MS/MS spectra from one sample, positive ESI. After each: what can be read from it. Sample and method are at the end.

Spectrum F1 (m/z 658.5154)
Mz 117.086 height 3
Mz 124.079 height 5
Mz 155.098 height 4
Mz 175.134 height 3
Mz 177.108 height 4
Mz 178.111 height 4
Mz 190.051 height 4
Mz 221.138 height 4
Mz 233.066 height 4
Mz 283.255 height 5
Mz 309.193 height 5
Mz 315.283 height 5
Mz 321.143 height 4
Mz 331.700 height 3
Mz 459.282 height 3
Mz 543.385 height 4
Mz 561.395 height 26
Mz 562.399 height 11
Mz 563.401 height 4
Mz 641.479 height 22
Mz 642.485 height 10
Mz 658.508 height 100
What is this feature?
Tentative composition C33H72NO11+. A better scan would help confirm this. Eluted at 396 s.

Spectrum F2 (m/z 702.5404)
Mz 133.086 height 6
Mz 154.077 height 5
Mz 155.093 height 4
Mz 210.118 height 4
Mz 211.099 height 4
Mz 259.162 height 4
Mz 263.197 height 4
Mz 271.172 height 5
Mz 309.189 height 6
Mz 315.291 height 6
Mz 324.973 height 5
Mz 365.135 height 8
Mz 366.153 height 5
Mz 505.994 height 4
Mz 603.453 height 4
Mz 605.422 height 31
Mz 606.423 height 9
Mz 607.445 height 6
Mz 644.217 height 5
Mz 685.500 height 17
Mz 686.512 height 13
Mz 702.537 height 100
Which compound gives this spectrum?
Tentative composition C35H76NO12+. A better scan would help confirm this. Eluted at 398 s.

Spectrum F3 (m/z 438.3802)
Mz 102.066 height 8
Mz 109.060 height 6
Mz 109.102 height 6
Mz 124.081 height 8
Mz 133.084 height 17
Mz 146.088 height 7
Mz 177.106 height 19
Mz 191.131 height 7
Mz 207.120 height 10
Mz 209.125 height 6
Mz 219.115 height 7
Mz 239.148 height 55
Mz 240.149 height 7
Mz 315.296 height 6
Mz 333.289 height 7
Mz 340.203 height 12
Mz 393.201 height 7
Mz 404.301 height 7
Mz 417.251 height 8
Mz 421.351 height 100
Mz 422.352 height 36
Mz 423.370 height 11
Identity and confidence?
Tentative composition C23H52NO6+. A better scan would help confirm this. Confidence 0.73. Eluted at 399 s.
Possible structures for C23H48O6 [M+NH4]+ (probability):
0.09 2-[2-[2-[2-(2-tridecoxyethoxy)ethoxy]ethoxy]ethoxy]ethanol, CCCCCCCCCCCCCOCCOCCOCCOCCOCCO
0.03 CC(C)CCCCCCCCCCOCCOCCOCCOCCOCCO
0.88 none of these
Assigned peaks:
m/z 109.102 C8H13+
m/z 207.120 C9H19O5+
m/z 239.148 C10H23O6+
m/z 421.351 C23H49O6+

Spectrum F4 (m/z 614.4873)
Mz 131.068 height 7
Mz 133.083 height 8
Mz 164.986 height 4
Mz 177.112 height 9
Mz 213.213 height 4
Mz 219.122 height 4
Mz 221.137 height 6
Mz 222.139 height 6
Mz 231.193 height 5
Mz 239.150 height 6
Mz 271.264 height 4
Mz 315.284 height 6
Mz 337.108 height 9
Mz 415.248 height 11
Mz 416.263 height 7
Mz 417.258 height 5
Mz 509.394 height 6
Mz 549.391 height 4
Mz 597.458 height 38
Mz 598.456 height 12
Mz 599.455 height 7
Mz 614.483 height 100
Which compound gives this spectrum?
Tentative composition C31H68NO10+. A better scan would help confirm this. Confidence 0.74. Eluted at 400 s.
Assigned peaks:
m/z 131.068 C6H11O3+
m/z 177.112 C8H17O4+
m/z 219.122 C10H19O5+
m/z 221.137 C10H21O5+
m/z 231.193 C13H27O3+
m/z 271.264 C17H35O2+
m/z 315.284 C19H39O3+
m/z 415.248 C18H39O10+
m/z 597.458 C31H65O10+
m/z 598.456 C30H64NO10+
m/z 614.483 C31H68NO10+ precursor

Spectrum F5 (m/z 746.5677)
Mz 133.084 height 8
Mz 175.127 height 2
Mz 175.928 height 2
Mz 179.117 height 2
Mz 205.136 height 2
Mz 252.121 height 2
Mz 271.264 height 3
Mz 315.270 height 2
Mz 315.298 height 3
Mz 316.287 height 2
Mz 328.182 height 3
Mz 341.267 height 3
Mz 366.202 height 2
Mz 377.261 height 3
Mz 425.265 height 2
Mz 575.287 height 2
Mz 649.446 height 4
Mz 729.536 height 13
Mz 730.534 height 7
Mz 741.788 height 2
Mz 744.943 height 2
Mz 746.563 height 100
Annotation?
Tentative composition C37H80NO13+. A better scan would help confirm this. Confidence 0.76. Eluted at 400 s.
Assigned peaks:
m/z 133.084 C6H13O3+
m/z 252.121 C13H18NO4+
m/z 271.264 C17H35O2+
m/z 315.270 C22H35O+
m/z 341.267 C20H37O4+
m/z 729.536 C37H77O13+
m/z 730.534 C36H76NO13+
m/z 746.563 C37H80NO13+ precursor

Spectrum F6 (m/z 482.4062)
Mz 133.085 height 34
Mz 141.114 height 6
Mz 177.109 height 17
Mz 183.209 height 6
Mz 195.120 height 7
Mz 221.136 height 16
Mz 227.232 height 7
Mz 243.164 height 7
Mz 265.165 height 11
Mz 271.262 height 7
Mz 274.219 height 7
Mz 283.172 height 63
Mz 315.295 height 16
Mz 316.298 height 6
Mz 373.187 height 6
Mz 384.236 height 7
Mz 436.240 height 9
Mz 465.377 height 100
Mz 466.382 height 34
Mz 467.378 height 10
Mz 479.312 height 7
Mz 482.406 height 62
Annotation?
Ion C25H56NO7+, likely [M+NH4]+ of C25H52O7; structure open. Class: Organooxygen compounds. A better scan would help confirm this. Confidence 0.84. Eluted at 401 s.
Possible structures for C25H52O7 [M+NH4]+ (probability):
0.27 CCCCCCCCCCCCCOCCOCCOCCOCCOCCOCCO
0.12 CC(C)CCCCCCCCCCOCCOCCOCCOCCOCCOCCO
0.61 none of these
Assigned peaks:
m/z 183.209 C13H27+
m/z 195.120 C8H19O5+
m/z 265.165 C12H25O6+
m/z 283.172 C12H27O7+
m/z 465.377 C25H53O7+
m/z 482.406 C25H56NO7+ precursor

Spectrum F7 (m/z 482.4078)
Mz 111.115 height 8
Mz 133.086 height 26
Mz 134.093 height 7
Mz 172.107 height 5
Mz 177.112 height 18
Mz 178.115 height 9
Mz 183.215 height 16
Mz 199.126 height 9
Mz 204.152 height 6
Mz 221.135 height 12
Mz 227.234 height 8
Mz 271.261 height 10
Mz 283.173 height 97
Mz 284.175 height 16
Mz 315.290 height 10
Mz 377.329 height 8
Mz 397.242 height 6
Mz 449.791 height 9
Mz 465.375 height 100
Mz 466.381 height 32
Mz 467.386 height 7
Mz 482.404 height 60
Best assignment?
Ion C25H56NO7+, likely [M+NH4]+ of C25H52O7; structure open. Class: Organooxygen compounds. Confidence 0.85. Eluted at 402 s.
Possible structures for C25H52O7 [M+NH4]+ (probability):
0.33 CCCCCCCCCCCCCOCCOCCOCCOCCOCCOCCO
0.15 CC(C)CCCCCCCCCCOCCOCCOCCOCCOCCOCCO
0.52 none of these
Assigned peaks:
m/z 111.115 C8H15+
m/z 221.135 C10H21O5+
m/z 227.234 C15H31O+
m/z 283.173 C12H27O7+
m/z 465.375 C25H53O7+
m/z 482.404 C25H56NO7+ precursor

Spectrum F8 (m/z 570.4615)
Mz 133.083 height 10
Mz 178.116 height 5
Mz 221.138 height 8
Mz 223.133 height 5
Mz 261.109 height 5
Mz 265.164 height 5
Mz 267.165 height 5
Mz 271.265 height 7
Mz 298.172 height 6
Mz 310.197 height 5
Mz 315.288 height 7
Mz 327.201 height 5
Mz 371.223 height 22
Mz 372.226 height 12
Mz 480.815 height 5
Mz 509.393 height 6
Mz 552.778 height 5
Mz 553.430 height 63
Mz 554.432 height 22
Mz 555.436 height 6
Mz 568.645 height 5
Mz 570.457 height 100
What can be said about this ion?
Tentative composition C29H64NO9+. Confidence 0.62. Eluted at 402 s.
Possible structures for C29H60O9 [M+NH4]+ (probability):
0.28 CCCCCCCCCCCCCOCCOCCOCCOCCOCCOCCOCCOCCO
0.04 CC(C)CCCCCCCCCCOCCOCCOCCOCCOCCOCCOCCOCCO
0.68 none of these
Assigned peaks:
m/z 133.083 C6H13O3+
m/z 221.138 C10H21O5+
m/z 223.133 C13H19O3+
m/z 265.164 C12H25O6+
m/z 327.201 C14H31O8+
m/z 371.223 C16H35O9+
m/z 553.430 C29H61O9+
m/z 570.457 C29H64NO9+ precursor

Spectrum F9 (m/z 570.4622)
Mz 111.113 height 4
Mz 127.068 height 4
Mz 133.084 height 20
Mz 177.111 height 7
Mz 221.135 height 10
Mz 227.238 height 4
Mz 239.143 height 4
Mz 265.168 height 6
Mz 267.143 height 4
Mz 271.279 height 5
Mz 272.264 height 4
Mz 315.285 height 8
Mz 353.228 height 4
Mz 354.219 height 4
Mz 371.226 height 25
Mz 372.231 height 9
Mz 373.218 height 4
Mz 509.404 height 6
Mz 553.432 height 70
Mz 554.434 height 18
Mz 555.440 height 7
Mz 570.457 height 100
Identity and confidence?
Tentative composition C29H64NO9+. Confidence 0.62. Eluted at 403 s.
Possible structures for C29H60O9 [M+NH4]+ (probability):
0.28 CCCCCCCCCCCCCOCCOCCOCCOCCOCCOCCOCCOCCO
0.04 CC(C)CCCCCCCCCCOCCOCCOCCOCCOCCOCCOCCOCCO
0.68 none of these
Assigned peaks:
m/z 133.084 C6H13O3+
m/z 177.111 C8H17O4+
m/z 221.135 C10H21O5+
m/z 227.238 C15H31O+
m/z 239.143 C17H19O+
m/z 267.143 C11H23O7+
m/z 371.226 C16H35O9+
m/z 509.404 C27H57O8+
m/z 553.432 C29H61O9+
m/z 570.457 C29H64NO9+ precursor

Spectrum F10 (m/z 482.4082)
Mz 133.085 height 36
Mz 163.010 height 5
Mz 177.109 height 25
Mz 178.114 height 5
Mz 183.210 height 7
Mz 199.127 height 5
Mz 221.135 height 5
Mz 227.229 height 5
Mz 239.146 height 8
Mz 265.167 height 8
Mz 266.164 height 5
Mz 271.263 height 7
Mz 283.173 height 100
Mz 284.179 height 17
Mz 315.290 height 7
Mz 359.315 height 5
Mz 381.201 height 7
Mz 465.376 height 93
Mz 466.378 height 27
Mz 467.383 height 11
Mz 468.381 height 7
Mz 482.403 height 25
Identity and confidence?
Ion C25H56NO7+, likely [M+NH4]+ of C25H52O7; structure open. Class: Organooxygen compounds. Confidence 0.85. Eluted at 404 s.
Possible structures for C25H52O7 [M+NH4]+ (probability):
0.33 CCCCCCCCCCCCCOCCOCCOCCOCCOCCOCCO
0.15 CC(C)CCCCCCCCCCOCCOCCOCCOCCOCCOCCO
0.52 none of these
Assigned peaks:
m/z 183.210 C13H27+
m/z 239.146 C10H23O6+
m/z 283.173 C12H27O7+
m/z 465.376 C25H53O7+
m/z 482.403 C25H56NO7+ precursor

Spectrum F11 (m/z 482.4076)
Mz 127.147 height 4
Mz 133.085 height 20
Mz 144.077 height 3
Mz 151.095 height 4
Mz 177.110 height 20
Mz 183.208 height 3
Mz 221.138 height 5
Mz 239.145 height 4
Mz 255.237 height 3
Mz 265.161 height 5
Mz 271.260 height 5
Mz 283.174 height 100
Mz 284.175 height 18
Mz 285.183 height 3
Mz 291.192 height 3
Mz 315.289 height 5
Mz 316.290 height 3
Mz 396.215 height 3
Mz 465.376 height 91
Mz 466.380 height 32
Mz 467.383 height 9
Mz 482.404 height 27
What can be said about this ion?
Ion C25H56NO7+, likely [M+NH4]+ of C25H52O7; structure open. Class: Organooxygen compounds. Confidence 0.86. Eluted at 405 s.
Possible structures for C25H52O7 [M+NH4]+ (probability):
0.33 CCCCCCCCCCCCCOCCOCCOCCOCCOCCOCCO
0.15 CC(C)CCCCCCCCCCOCCOCCOCCOCCOCCOCCO
0.52 none of these
Assigned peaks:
m/z 151.095 C6H15O4+
m/z 265.161 C12H25O6+
m/z 283.174 C12H27O7+
m/z 465.376 C25H53O7+
m/z 482.404 C25H56NO7+ precursor

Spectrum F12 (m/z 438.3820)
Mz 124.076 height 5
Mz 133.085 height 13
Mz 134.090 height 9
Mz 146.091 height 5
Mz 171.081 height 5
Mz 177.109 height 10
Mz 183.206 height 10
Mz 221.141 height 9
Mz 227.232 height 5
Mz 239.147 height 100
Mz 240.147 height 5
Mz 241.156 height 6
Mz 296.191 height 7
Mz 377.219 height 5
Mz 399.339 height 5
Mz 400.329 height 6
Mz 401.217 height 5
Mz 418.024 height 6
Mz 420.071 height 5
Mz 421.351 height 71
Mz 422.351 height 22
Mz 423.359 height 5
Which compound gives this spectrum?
Tentative composition C23H52NO6+. A better scan would help confirm this. Confidence 0.65. Eluted at 405 s.
Assigned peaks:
m/z 239.147 C10H23O6+
m/z 421.351 C23H49O6+

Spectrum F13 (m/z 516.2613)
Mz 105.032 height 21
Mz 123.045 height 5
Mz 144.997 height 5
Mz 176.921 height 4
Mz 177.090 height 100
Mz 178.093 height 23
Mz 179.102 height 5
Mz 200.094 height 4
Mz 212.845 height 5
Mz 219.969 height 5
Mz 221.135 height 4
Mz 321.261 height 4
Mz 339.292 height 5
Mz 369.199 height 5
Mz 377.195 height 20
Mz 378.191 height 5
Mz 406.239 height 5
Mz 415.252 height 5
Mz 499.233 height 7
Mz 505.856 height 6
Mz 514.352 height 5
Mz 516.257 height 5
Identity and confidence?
Ion C28H38NO8+, likely [M+NH4]+ of C28H34O8; structure open. Confidence 0.87. Eluted at 408 s.
Assigned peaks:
m/z 105.032 C7H5O+
m/z 144.997 CH5O8+
m/z 177.090 C11H13O2+
m/z 377.195 C21H29O6+
m/z 378.191 C20H28NO6+
m/z 499.233 C28H35O8+
m/z 516.257 C28H38NO8+ precursor

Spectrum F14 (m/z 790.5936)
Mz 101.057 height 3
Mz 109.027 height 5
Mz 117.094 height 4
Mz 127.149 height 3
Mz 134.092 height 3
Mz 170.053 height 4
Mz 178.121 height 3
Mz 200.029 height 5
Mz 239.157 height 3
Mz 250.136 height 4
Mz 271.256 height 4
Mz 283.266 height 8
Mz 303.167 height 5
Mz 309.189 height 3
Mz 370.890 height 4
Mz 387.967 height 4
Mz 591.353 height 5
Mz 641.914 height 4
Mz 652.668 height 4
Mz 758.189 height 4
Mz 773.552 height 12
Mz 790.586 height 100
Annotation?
Tentative composition C39H84NO14+. A better scan would help confirm this. Eluted at 408 s.

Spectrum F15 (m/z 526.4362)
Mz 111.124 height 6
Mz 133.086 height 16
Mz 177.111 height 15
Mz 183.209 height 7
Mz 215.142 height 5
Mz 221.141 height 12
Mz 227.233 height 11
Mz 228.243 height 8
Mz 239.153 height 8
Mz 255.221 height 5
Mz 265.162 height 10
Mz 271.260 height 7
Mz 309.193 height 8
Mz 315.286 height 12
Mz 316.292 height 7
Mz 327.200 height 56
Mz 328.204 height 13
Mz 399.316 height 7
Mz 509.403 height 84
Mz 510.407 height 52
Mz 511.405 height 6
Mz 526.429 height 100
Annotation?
Ion C27H60NO8+, likely [M+NH4]+ of C27H56O8; structure open. A better scan would help confirm this. Confidence 0.72. Eluted at 412 s.
Possible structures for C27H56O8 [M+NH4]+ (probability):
0.16 CCCCCCCCCCCCCOCCOCCOCCOCCOCCOCCOCCO
0.12 CC(C)CCCCCCCCCCOCCOCCOCCOCCOCCOCCOCCO
0.72 none of these
Assigned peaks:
m/z 183.209 C13H27+
m/z 215.142 C15H19O+
m/z 265.162 C12H25O6+
m/z 271.260 C17H35O2+
m/z 327.200 C14H31O8+
m/z 509.403 C27H57O8+
m/z 526.429 C27H60NO8+ precursor

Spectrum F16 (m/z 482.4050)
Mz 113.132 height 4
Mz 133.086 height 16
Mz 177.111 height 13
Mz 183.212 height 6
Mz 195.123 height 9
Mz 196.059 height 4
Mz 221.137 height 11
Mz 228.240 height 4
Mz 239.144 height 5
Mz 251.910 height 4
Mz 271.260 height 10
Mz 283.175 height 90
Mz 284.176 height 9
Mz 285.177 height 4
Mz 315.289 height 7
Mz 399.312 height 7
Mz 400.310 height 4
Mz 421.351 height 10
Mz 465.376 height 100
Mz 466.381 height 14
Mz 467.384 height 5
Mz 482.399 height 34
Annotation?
Ion C25H56NO7+, likely [M+NH4]+ of C25H52O7; structure open. Class: Organooxygen compounds. Confidence 0.86. Eluted at 413 s.
Possible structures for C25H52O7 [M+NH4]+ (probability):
0.33 CCCCCCCCCCCCCOCCOCCOCCOCCOCCOCCO
0.15 CC(C)CCCCCCCCCCOCCOCCOCCOCCOCCOCCO
0.52 none of these
Assigned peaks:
m/z 113.132 C8H17+
m/z 183.212 C13H27+
m/z 195.123 C8H19O5+
m/z 283.175 C12H27O7+
m/z 421.351 C23H49O6+
m/z 465.376 C25H53O7+
m/z 482.399 C25H56NO7+ precursor

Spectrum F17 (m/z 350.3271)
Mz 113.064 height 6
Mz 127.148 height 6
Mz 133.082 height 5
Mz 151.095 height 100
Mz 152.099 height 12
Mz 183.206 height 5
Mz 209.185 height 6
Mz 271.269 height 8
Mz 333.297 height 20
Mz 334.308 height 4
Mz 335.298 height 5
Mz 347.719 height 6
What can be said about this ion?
Ion C19H44NO4+, likely [M+NH4]+ of C19H40O4; structure open. A better scan would help confirm this. Confidence 0.73. Eluted at 416 s.
Assigned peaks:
m/z 127.148 C9H19+
m/z 151.095 C6H15O4+
m/z 333.297 C19H41O4+

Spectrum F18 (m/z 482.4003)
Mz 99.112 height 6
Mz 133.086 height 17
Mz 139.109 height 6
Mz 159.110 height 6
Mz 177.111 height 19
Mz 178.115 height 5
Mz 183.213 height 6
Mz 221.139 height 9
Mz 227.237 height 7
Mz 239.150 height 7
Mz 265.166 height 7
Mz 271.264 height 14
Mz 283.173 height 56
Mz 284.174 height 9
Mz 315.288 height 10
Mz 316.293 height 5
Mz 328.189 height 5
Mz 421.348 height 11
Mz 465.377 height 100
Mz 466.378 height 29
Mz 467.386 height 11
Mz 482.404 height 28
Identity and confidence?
Ion C25H56NO7+, likely [M+NH4]+ of C25H52O7; structure open. Class: Organooxygen compounds. Confidence 0.86. Eluted at 421 s.
Possible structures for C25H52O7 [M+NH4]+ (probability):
0.33 CCCCCCCCCCCCCOCCOCCOCCOCCOCCOCCO
0.15 CC(C)CCCCCCCCCCOCCOCCOCCOCCOCCOCCO
0.52 none of these
Assigned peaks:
m/z 139.109 C9H15O+
m/z 227.237 C15H31O+
m/z 283.173 C12H27O7+
m/z 421.348 C23H49O6+
m/z 465.377 C25H53O7+
m/z 482.404 C25H56NO7+ precursor

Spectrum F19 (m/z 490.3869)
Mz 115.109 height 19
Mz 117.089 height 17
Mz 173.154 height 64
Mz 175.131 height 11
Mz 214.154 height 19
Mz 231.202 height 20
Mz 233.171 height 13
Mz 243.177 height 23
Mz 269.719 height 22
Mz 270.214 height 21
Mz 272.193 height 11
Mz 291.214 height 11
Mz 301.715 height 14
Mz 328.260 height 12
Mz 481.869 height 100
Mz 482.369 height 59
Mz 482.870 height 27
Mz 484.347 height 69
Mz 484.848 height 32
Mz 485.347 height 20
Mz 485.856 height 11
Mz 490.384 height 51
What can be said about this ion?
Tentative composition C30H52NO4+. A better scan would help confirm this. Much of the strong signal is not assigned to this ion. Eluted at 484 s.

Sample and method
Source: Homo sapiens
Acquired on: maXis
Preparation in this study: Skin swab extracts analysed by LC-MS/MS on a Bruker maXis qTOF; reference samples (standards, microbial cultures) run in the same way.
Material: skin swab
Project: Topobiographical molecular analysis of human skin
